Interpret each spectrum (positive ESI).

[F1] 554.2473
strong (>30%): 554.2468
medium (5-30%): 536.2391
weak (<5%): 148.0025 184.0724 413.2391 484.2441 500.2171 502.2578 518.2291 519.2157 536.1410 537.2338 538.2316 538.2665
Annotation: Tentative composition C29H36N3O8+. This scan alone may not settle the call. Estimated probability 0.73. It comes off at 260 s.
Peak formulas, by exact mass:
  184.0724 C7H10N3O3+
  413.2391 C24H33N2O4+ (C5H3NO4 lost)
  484.2441 C26H34N3O6+ (C3H2O2 lost)
  500.2171 C29H30N3O5+ (3 H2O lost)
  518.2291 C29H32N3O6+ (2 H2O lost)
  519.2157 C29H31N2O7+ (H2O + NH3 lost)
  536.2391 C29H34N3O7+ (H2O lost)
  554.2468 C29H36N3O8+ precursor

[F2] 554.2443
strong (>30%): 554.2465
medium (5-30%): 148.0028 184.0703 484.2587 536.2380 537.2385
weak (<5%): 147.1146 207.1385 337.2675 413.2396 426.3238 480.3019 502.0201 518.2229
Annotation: Mass differences fit H2O to 536.2380, 2 H2O to 518.2229. It comes off at 269 s.

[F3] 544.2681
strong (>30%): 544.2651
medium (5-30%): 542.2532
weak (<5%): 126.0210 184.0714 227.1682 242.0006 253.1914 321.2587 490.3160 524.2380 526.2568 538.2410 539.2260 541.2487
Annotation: Formula candidates: C28H43NNaO6S+ 0.48. Mass differences fit H2O to 526.2568. It comes off at 284 s.

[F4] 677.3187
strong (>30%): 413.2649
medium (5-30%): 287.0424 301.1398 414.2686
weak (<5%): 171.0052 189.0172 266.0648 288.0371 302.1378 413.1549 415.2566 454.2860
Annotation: No annotation. It comes off at 303 s.

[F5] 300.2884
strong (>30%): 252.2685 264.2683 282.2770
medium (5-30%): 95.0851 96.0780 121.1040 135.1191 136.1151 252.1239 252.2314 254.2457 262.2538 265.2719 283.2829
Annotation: Ion C18H38NO2+, likely [M+H]+ of C18H37NO2; structure open. This scan alone may not settle the call. Estimated probability 0.84. It comes off at 325 s.
Peak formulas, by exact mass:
  95.0851 C7H11+
  252.2314 C16H30NO+ (C2H8O lost)
  252.2685 C17H34N+ (CH4O2 lost)
  254.2457 C16H32NO+ (C2H6O lost)
  264.2683 C18H34N+ (2 H2O lost)
  282.2770 C18H36NO+ (H2O lost)

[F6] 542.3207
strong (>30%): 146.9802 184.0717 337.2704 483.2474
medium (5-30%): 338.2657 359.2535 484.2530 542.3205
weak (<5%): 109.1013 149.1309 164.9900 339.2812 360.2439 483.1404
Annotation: Ion C26H50NNaO7P+, likely [M+Na]+ of C26H50NO7P; structure open. Likely class: Glycerophospholipids. Estimated probability 0.95. It comes off at 340 s.
Peak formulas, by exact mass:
  109.1013 C8H13+
  146.9802 C2H5NaO4P+
  483.2474 C23H41NaO7P+ (C3H9N lost)
  542.3205 C26H50NNaO7P+ precursor

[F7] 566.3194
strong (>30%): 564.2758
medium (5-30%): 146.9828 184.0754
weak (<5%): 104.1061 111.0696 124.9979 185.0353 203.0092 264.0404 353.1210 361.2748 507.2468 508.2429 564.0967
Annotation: Ion formula C28H50NNaO7P+; adduct and structure open. This scan alone may not settle the call. Some main peaks are unassigned, so the spectrum may be mixed. It comes off at 344 s.

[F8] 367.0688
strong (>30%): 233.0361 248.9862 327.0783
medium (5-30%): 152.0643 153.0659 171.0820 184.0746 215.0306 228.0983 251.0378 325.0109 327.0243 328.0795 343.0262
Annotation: Reads as metal adduct ion. Estimated probability 0.56. It comes off at 362 s.

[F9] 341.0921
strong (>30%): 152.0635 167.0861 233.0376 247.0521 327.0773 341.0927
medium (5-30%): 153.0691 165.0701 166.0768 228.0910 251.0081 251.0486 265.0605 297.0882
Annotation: Tentative composition C19H18O4P+. Estimated probability 0.66. It comes off at 375 s.
Peak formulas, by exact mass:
  165.0701 C13H9+ (C6H9O4P lost)
  167.0861 C13H11+ (C6H7O4P lost)
  247.0521 C13H12O3P+ (C6H6O lost)
  265.0605 C13H14O4P+ (C6H4 lost)
  327.0773 C18H16O4P+ (CH2 lost)
  341.0927 C19H18O4P+ precursor
Chance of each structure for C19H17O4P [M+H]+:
  (4-methylphenyl) diphenyl phosphate, Cc1ccc(OP(=O)(Oc2ccccc2)Oc2ccccc2)cc1: 41%
  other: 59%

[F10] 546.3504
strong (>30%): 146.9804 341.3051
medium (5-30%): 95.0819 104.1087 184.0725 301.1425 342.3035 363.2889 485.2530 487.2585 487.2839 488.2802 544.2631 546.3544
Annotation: Likely the lipid LPC 18:0 (C26H54NO7P, [M+Na]+). Estimated probability 0.75. It comes off at 379 s.
Peak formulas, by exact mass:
  146.9804 C2H5NaO4P+
  301.1425 C11H26O7P+
  341.3051 C21H41O3+
  487.2839 C23H45NaO7P+ (C3H9N lost)
  546.3544 C26H54NNaO7P+ precursor

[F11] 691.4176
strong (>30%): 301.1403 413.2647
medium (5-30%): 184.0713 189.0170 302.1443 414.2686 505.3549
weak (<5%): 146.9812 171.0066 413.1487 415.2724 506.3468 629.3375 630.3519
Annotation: Ion C40H60NaO8+, likely [M+Na]+ of C40H60O8; structure open. Estimated probability 0.81. It comes off at 385 s.
Peak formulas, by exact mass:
  505.3549 C30H49O6+ (C10H11NaO2 lost)

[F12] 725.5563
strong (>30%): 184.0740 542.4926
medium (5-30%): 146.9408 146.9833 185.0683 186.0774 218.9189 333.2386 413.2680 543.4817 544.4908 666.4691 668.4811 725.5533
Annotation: Ion C41H78N2O6P+, likely [M+H]+ of C41H77N2O6P; structure open. Likely class: Sphingolipids. Estimated probability 0.75. It comes off at 420 s.
Peak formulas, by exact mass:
  146.9833 C4H4O4P+
  185.0683 C4H14N2O4P+
  542.4926 C36H64NO2+ (C5H14NO4P lost)
  725.5533 C41H78N2O6P+ precursor

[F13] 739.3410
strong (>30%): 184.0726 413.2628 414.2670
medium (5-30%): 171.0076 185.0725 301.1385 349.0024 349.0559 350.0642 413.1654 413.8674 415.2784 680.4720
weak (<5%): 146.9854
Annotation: Not annotated. It comes off at 437 s.

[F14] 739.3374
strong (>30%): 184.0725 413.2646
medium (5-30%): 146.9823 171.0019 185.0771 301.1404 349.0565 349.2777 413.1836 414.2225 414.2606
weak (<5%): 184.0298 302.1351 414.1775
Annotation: No confident match or formula. It comes off at 439 s.

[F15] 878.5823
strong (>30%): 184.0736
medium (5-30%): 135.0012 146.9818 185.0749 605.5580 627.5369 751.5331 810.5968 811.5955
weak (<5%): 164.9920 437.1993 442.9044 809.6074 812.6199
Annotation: Tentative composition C47H86NNaO10P+. This ion alone may not settle the call. Estimated probability 0.62. It comes off at 442 s.
Peak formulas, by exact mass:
  146.9818 C2H5NaO4P+
  164.9920 C2H7NaO5P+

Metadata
Source given for the study: animalia
MS platform: maXis
Preparation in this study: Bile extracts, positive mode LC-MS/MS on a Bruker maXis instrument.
Method: positive mode LC-MS/MS, maXis
Material: bile
Title: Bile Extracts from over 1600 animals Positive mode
Tags: Bile Acids, Animals, Bile Salts
